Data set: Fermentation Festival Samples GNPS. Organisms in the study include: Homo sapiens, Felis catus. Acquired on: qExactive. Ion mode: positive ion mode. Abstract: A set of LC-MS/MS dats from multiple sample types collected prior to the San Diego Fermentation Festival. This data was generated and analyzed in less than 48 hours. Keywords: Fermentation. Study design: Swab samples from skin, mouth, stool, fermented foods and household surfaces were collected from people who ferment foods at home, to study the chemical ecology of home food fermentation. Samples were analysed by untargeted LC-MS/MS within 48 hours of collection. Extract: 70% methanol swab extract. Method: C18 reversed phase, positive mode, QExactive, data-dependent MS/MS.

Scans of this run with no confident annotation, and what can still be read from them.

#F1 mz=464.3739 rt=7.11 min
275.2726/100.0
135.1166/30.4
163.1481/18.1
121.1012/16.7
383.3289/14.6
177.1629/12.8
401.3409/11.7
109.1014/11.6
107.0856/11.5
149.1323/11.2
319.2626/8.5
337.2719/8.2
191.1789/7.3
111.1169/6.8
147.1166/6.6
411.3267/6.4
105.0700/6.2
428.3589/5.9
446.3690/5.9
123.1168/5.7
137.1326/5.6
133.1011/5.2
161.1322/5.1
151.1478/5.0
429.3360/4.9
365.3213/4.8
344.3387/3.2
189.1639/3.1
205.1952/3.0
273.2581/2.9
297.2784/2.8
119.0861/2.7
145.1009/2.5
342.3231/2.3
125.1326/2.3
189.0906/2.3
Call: By mass alone: 163.1481 C12H19+, 161.1322 C12H17+, 149.1323 C11H17+, 147.1166 C11H15+, 137.1326 C10H17+, 135.1166 C10H15+, 133.1011 C10H13+, 123.1168 C9H15+, 111.1169 C8H15+, 109.1014 C8H13+, 107.0856 C8H11+, 105.0700 C8H9+.

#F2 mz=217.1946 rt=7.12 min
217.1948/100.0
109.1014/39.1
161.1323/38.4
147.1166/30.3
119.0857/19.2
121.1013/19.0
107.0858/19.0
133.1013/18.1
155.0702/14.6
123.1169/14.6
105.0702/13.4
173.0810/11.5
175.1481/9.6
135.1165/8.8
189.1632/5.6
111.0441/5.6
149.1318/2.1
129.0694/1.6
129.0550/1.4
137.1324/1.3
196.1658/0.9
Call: The ion at 109.1014 would be the monomer if this is a proton-bound dimer. By mass alone: 161.1323 C12H17+, 149.1318 C11H17+, 147.1166 C11H15+, 135.1165 C10H15+, 133.1013 C10H13+, 123.1169 C9H15+, 119.0857 C9H11+, 109.1014 C8H13+, 107.0858 C8H11+, 105.0702 C8H9+.

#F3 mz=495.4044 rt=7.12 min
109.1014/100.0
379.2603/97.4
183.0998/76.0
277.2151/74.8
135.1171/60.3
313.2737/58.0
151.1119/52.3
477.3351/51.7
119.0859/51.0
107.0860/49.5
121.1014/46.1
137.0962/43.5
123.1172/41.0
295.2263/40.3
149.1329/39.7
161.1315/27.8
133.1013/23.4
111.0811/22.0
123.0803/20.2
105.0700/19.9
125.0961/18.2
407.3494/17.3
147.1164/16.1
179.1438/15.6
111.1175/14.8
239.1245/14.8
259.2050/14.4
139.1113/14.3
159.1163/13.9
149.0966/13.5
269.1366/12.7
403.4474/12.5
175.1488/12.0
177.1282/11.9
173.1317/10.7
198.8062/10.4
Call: By mass alone: 173.1317 C13H17+, 159.1163 C12H15+, 151.1119 C10H15O+, 149.1329 C11H17+, 149.0966 C10H13O+, 147.1164 C11H15+, 137.0962 C9H13O+, 135.1171 C10H15+, 133.1013 C10H13+, 125.0961 C8H13O+, 123.1172 C9H15+, 123.0803 C8H11O+, 119.0859 C9H11+, 111.0811 C7H11O+, 109.1014 C8H13+, 107.0860 C8H11+, 105.0700 C8H9+.

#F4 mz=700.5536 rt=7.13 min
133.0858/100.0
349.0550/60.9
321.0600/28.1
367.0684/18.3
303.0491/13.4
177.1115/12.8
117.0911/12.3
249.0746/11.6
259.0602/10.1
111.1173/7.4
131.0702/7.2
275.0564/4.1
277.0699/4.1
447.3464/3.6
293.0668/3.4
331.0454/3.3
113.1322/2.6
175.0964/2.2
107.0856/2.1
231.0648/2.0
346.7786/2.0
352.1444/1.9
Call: By mass alone: 133.0858 C6H13O3+, 131.0702 C6H11O3+, 117.0911 C6H13O2+, 111.1173 C8H15+. Often a marker: 133.0858 (polyethylene glycol unit); isomers are possible.

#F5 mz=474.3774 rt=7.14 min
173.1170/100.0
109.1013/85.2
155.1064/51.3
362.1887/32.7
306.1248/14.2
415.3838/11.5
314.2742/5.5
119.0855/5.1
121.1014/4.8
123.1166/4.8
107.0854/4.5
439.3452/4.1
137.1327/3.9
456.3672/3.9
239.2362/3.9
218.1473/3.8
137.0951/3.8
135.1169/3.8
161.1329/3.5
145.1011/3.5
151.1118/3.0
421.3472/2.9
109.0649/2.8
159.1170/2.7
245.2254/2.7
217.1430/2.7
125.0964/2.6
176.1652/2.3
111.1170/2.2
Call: By mass alone: 173.1170 C9H17O3+, 155.1064 C9H15O2+, 119.0855 C9H11+, 109.1013 C8H13+.

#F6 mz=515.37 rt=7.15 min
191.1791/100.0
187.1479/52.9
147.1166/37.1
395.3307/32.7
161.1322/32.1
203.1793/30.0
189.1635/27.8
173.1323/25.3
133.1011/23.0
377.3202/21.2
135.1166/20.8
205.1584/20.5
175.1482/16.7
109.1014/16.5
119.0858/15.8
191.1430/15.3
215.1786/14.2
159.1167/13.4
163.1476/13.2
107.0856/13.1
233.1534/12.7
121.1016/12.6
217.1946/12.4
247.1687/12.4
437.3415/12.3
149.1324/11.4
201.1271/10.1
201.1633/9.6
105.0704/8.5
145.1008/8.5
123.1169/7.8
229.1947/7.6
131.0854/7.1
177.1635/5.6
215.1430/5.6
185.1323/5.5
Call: By mass alone: 173.1323 C13H17+, 163.1476 C12H19+, 161.1322 C12H17+, 159.1167 C12H15+, 149.1324 C11H17+, 147.1166 C11H15+, 145.1008 C11H13+, 135.1166 C10H15+, 133.1011 C10H13+, 131.0854 C10H11+, 123.1169 C9H15+, 119.0858 C9H11+, 109.1014 C8H13+, 107.0856 C8H11+, 105.0704 C8H9+. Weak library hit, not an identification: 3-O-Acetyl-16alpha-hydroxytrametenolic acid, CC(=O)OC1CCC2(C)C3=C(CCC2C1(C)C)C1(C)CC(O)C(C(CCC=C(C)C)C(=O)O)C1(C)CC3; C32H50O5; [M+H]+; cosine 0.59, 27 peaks.

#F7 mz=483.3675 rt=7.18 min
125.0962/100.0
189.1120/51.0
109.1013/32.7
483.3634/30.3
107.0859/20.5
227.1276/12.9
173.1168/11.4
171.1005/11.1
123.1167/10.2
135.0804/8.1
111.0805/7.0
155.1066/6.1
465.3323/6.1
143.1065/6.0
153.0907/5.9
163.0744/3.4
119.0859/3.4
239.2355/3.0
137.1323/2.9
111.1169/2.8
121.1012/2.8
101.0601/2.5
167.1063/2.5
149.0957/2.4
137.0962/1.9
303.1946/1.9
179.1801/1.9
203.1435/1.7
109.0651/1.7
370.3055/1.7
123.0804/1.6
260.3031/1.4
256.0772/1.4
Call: By mass alone: 155.1066 C9H15O2+, 143.1065 C8H15O2+, 135.0804 C9H11O+, 125.0962 C8H13O+, 123.1167 C9H15+, 111.0805 C7H11O+, 109.1013 C8H13+, 107.0859 C8H11+.

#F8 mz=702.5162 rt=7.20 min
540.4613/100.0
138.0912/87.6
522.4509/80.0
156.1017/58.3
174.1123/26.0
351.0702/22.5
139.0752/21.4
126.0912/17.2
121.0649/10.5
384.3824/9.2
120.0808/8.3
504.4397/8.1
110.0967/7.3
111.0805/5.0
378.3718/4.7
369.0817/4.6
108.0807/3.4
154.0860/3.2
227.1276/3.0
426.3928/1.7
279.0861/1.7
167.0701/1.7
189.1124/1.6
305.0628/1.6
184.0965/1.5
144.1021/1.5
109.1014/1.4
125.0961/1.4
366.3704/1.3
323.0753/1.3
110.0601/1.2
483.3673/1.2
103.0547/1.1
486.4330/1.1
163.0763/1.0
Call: By mass alone: 174.1123 C8H16NO3+, 156.1017 C8H14NO2+, 138.0912 C8H12NO+, 126.0912 C7H12NO+, 121.0649 C8H9O+, 120.0808 C8H10N+, 111.0805 C7H11O+, 110.0967 C7H12N+.

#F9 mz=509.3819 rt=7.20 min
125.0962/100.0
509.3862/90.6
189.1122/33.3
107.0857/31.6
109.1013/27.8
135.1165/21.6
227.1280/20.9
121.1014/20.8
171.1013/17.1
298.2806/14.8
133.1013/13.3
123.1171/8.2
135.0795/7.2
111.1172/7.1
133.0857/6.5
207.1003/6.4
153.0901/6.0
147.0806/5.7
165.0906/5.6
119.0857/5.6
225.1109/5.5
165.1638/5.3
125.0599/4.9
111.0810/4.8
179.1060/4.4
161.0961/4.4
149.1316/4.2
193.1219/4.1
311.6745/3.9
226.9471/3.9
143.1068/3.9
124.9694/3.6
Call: By mass alone: 165.1638 C12H21+, 135.1165 C10H15+, 133.1013 C10H13+, 133.0857 C6H13O3+, 125.0962 C8H13O+, 123.1171 C9H15+, 119.0857 C9H11+, 111.1172 C8H15+, 109.1013 C8H13+, 107.0857 C8H11+.

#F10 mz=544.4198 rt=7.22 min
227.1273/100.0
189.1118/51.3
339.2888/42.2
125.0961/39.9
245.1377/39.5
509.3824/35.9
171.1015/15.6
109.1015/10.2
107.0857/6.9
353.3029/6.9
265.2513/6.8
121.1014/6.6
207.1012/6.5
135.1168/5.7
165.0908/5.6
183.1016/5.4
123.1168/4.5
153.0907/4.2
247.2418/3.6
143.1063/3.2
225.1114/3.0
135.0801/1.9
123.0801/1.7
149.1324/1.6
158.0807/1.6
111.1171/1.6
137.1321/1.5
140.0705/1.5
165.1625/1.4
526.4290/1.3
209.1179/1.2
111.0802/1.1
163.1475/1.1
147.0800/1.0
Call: By mass alone: 171.1015 C9H15O3+, 135.1168 C10H15+, 125.0961 C8H13O+, 109.1015 C8H13+, 107.0857 C8H11+.

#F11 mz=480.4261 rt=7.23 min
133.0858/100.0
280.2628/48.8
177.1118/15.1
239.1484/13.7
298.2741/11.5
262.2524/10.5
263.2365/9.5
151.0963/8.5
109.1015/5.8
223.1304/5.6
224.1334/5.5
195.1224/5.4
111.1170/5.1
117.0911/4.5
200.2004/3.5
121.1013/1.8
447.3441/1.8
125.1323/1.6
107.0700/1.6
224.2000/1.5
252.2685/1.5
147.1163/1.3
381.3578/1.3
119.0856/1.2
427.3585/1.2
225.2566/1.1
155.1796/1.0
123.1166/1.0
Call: By mass alone: 133.0858 C6H13O3+, 111.1170 C8H15+, 109.1015 C8H13+. Often a marker: 133.0858 (polyethylene glycol unit); isomers are possible.

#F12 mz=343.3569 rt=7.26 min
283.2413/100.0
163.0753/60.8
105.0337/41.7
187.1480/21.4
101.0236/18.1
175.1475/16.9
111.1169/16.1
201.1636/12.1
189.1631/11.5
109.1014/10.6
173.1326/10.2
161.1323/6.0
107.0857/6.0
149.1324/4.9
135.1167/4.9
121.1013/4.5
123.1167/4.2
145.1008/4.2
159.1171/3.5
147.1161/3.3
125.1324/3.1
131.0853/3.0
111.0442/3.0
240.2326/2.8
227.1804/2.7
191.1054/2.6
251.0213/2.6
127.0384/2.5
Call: By mass alone: 111.1169 C8H15+, 109.1014 C8H13+, 107.0857 C8H11+, 101.0236 C4H5O3+.

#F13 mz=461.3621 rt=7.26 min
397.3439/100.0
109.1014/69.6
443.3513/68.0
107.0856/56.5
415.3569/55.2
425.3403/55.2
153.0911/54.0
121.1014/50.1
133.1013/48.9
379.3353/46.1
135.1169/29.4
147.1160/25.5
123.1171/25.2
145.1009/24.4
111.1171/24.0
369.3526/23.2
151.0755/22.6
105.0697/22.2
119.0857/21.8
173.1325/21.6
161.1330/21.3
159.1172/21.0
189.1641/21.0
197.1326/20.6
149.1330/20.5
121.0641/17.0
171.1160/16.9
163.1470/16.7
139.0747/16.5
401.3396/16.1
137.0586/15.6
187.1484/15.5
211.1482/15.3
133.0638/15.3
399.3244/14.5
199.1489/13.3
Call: By mass alone: 173.1325 C13H17+, 171.1160 C13H15+, 161.1330 C12H17+, 159.1172 C12H15+, 149.1330 C11H17+, 147.1160 C11H15+, 145.1009 C11H13+, 135.1169 C10H15+, 133.1013 C10H13+, 123.1171 C9H15+, 119.0857 C9H11+, 111.1171 C8H15+, 109.1014 C8H13+, 107.0856 C8H11+, 105.0697 C8H9+.

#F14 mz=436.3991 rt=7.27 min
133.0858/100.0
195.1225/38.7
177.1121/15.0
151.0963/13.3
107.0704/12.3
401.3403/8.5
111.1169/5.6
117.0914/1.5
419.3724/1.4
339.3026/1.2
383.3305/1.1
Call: By mass alone: 133.0858 C6H13O3+, 111.1169 C8H15+, 107.0704 C4H11O3+. Often a marker: 133.0858 (polyethylene glycol unit); isomers are possible.

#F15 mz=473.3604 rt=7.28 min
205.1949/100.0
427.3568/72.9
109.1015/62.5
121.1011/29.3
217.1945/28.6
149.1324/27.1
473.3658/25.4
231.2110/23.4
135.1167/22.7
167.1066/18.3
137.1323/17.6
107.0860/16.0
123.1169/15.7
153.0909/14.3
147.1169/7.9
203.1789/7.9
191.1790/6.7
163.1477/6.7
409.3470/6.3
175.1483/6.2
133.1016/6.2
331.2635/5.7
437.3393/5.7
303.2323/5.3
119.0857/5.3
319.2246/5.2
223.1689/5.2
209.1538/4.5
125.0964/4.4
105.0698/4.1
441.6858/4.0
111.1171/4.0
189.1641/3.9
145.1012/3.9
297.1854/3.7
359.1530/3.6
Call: By mass alone: 163.1477 C12H19+, 149.1324 C11H17+, 147.1169 C11H15+, 137.1323 C10H17+, 135.1167 C10H15+, 133.1016 C10H13+, 123.1169 C9H15+, 119.0857 C9H11+, 109.1015 C8H13+, 107.0860 C8H11+. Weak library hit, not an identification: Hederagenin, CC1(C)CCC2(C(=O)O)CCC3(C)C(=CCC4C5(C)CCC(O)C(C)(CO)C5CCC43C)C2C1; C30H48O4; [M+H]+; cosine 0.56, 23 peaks.

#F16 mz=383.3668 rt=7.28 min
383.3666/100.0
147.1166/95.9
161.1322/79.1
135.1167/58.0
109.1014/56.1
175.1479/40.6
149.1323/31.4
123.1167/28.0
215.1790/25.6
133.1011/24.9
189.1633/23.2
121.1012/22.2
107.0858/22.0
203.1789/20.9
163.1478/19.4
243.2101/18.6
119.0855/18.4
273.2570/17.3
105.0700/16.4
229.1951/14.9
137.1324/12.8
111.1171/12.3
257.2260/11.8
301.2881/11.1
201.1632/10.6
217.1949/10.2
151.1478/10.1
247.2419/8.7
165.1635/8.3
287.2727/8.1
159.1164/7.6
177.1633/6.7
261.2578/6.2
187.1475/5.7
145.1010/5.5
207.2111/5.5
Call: By mass alone: 165.1635 C12H21+, 163.1478 C12H19+, 161.1322 C12H17+, 159.1164 C12H15+, 151.1478 C11H19+, 149.1323 C11H17+, 147.1166 C11H15+, 145.1010 C11H13+, 137.1324 C10H17+, 135.1167 C10H15+, 133.1011 C10H13+, 123.1167 C9H15+, 119.0855 C9H11+, 111.1171 C8H15+, 109.1014 C8H13+, 107.0858 C8H11+, 105.0700 C8H9+.
